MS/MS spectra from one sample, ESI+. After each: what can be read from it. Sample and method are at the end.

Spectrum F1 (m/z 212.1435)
strong (>30%): 120.0805 [C8H10N+ loss of C7H8]
medium (5-30%): 77.0420 91.0568 94.0688 105.0204 107.0777 121.0774 152.0705 168.0735 187.1162
Interpretation: Likely formula C15H17N ([M+H]+, ion C15H18N+). tR 7.5 min.

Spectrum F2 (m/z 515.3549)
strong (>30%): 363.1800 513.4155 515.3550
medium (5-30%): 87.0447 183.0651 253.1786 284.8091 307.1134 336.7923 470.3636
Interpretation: Small ions: 87.0447 C4H7O2+. tR 10.5 min.

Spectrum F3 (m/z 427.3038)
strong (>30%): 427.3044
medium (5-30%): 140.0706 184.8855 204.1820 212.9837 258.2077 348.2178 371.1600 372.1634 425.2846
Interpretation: Unknown. tR 10.7 min.

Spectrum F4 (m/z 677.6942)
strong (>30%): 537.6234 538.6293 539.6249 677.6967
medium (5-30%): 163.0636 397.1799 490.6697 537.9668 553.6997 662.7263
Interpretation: Likely inorganic or metal-containing ion. tR 13.1 min.

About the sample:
Organism or sample type: Mus musculus
Instrument: maXis
Study design: Metabolomes of organs from germ-free and specific pathogen free female mice were profiled to see how the microbiota shapes the chemistry of many body sites. Tissues were extracted with ethanol-water or methanol-water, with blanks and pooled mixes included.
Sex: female
Genotype: germ free
Extract: ethanol-water (9:1)
Health: healthy
Method: extraction ethanol-water (9:1); C18 positive ESI
Data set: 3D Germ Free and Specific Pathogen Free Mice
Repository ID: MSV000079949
